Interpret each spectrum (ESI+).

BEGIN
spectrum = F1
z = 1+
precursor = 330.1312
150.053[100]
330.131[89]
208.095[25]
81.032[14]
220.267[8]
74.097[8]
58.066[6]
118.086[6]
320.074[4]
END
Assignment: Ion formula probably C16H21NNaO5+. tR 7.7 min.
Assigned peaks: 58.066 C3H8N+; 74.097 C4H12N+; 81.032 C3H6NaO+; 118.086 C5H12NO2+; 150.053 C6H9NNaO2+; 208.095 C9H15NNaO3+; 330.131 C16H21NNaO5+ (precursor)

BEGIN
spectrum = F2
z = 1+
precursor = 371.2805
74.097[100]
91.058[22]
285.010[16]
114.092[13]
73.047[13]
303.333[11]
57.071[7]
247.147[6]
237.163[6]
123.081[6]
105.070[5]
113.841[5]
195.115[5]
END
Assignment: Candidate ion formulas, none certain: C22H35N4O+ (35% of fragment height). Small ions: 123.081 C8H11O+, 114.092 C6H12NO+, 74.097 C4H12N+. tR 7.8 min.

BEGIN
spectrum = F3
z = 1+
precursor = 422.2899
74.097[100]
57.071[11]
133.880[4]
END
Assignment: Ion formula probably C24H40NO5+. A better scan would help confirm this. tR 7.8 min.
Assigned peaks: 57.071 C4H9+; 74.097 C4H12N+

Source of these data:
Source given for the study: environmental samples
MS platform: Q Exactive
Study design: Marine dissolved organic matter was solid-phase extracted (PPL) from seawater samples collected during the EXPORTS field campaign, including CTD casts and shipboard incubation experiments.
Setting: CTD cast seawater
Method: LC-MS/MS positive mode, Q Exactive
Material: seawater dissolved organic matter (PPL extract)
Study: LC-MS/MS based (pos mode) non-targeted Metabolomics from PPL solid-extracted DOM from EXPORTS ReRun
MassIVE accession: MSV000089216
